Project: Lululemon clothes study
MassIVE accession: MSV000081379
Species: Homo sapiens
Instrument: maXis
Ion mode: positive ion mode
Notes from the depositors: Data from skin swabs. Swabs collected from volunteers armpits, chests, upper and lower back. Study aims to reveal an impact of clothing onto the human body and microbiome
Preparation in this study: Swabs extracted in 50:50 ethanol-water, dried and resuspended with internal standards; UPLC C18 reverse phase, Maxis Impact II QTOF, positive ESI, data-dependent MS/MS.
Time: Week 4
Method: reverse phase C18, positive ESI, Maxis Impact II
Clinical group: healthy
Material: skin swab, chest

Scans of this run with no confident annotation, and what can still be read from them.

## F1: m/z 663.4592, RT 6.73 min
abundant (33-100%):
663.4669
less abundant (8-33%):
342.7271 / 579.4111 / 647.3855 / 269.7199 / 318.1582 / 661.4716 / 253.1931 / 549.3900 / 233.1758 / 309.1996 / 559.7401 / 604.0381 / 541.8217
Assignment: Ion formula probably C33H68NaO11+. Another ion of the same compound would help confirm this. Much of the strong signal is not assigned to this ion.

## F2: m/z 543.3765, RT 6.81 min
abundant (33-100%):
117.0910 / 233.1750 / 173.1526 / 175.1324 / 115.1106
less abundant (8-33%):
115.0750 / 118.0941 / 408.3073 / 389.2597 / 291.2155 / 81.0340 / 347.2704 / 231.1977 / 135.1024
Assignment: Formula candidates: C32H51N2O5+ 0.21.

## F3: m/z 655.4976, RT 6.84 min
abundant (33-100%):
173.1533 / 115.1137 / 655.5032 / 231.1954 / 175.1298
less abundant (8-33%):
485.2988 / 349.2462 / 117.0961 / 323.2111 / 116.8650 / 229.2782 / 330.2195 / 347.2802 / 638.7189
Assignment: Ion formula C34H71O11+; adduct and structure open. A better scan would help confirm this. Much of the strong signal is not assigned to this ion.

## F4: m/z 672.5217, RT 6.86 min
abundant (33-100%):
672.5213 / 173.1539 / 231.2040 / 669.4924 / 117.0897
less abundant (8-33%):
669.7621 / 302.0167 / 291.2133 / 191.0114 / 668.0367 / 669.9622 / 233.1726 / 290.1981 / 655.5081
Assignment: Formula candidates: C38H74NO6S+ 0.10.

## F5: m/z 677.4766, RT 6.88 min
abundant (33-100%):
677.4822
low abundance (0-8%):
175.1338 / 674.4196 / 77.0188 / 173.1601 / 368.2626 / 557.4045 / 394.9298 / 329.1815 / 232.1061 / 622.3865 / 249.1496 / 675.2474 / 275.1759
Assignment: Ion formula probably C34H70NaO11+. Another ion of the same compound would help confirm this.

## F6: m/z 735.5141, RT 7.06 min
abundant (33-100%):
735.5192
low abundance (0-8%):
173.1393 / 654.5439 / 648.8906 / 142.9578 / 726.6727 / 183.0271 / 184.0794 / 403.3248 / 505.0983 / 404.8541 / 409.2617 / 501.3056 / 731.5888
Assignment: Ion formula probably C37H76NaO12+. Another ion of the same compound would help confirm this.

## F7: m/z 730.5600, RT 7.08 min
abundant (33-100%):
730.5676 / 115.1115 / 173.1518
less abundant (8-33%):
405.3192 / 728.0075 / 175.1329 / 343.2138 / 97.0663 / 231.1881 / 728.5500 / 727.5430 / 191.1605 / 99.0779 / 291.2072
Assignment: Ion formula probably C37H80NO12+. A better scan would help confirm this.

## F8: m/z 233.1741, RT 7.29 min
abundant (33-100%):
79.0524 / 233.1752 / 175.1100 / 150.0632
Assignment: Ion formula probably C12H25O4+. Possibly formed in the source.

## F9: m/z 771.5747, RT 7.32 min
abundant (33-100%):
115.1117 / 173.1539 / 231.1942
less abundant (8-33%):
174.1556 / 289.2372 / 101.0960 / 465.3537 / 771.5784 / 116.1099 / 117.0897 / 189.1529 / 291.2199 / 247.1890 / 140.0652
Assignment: C40H83O13+; most likely C40H82O13 as [M+H]+. No structure assigned. A better scan would help confirm this.
Peak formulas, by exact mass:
  771.5784: C40H83O13+ (precursor)
  291.2199: C15H31O5+
  289.2372: C16H33O4+
  247.1890: C13H27O4+
  231.1942: C13H27O3+
  173.1539: C10H21O2+
  117.0897: C6H13O2+
  115.1117: C7H15O+
  101.0960: C6H13O+
Candidates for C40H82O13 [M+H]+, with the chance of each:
  CCCCOC(C)COC(C)COC(C)COC(C)COC(C)COC(C)COC(C)COC(C)COC(C)COC(C)COC(C)COC(C)CO (0.10)
  CCCCOCC(C)OCC(C)OCC(C)OCC(C)OCC(C)OCC(C)OCC(C)OCC(C)OCC(C)OCC(C)OCC(C)OCC(C)O (0.09)
  not listed (0.81)

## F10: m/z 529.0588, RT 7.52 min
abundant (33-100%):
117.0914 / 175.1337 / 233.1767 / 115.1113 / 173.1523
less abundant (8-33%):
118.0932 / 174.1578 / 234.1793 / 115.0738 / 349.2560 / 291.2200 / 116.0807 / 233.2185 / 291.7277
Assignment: No annotation.

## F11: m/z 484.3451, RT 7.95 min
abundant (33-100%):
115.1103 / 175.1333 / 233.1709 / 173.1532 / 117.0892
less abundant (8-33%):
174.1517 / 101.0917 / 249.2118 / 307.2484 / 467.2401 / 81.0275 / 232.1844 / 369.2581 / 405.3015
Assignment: C23H50NO9+; most likely C23H46O9 as [M+NH4]+. No structure assigned. A better scan would help confirm this.
Peak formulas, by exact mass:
  307.2484: C16H35O5+
  175.1333: C9H19O3+
  173.1532: C10H21O2+
  117.0892: C6H13O2+
  115.1103: C7H15O+

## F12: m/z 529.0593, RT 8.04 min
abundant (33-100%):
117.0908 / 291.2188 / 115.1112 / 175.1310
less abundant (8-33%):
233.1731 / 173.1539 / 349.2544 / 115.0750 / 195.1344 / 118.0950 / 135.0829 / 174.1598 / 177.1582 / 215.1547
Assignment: By mass alone: 174.1598 C8H20N3O+.

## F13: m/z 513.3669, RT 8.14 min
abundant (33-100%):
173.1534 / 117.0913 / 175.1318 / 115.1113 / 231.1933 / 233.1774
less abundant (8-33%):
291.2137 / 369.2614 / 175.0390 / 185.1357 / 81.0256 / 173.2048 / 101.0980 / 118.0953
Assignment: By mass alone: 101.0980 C6H13O+.

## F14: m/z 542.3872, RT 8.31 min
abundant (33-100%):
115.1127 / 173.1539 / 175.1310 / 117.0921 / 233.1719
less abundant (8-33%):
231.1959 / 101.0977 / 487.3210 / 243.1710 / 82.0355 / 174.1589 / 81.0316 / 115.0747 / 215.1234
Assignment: By mass alone: 101.0977 C6H13O+.

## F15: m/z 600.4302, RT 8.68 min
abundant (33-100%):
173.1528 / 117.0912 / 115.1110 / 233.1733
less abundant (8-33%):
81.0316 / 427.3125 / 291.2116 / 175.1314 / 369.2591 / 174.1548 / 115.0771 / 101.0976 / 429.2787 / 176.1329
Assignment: By mass alone: 115.0771 C6H11O2+.

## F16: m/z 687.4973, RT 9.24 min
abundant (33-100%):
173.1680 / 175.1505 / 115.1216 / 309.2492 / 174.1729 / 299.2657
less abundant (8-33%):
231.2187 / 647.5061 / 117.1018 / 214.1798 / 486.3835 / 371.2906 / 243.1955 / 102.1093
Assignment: By mass alone: 117.1018 C5H13N2O+, 115.1216 C6H15N2+.

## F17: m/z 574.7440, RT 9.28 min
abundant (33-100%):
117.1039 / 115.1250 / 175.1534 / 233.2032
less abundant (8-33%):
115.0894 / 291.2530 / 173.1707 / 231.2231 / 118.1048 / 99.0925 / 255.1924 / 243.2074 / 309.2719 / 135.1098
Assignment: By mass alone: 117.1039 C5H13N2O+, 99.0925 C5H11N2+.

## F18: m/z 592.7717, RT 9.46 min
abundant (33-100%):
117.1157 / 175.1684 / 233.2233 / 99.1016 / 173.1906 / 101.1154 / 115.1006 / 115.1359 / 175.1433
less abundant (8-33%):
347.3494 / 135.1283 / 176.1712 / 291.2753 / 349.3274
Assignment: By mass alone: 173.1906 C11H25O+.

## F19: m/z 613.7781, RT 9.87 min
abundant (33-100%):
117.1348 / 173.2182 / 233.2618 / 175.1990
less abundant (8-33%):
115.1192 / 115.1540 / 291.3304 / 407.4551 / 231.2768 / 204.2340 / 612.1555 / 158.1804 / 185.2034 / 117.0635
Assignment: No annotation.

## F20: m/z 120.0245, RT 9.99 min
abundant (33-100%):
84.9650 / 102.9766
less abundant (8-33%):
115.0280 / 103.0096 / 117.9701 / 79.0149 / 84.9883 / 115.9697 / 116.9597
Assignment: Reads as inorganic or metal-containing ion. A better scan would help confirm this.

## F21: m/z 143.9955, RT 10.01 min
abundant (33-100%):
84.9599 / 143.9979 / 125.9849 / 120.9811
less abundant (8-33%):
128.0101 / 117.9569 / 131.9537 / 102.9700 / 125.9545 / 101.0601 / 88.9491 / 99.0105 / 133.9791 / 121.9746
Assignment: Reads as inorganic or metal-containing ion. A better scan would help confirm this.

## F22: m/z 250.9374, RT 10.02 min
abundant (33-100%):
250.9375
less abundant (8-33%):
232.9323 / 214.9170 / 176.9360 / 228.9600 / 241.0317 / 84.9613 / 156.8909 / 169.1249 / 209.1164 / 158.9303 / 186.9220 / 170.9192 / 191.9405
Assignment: Reads as inorganic or metal-containing ion. A better scan would help confirm this.
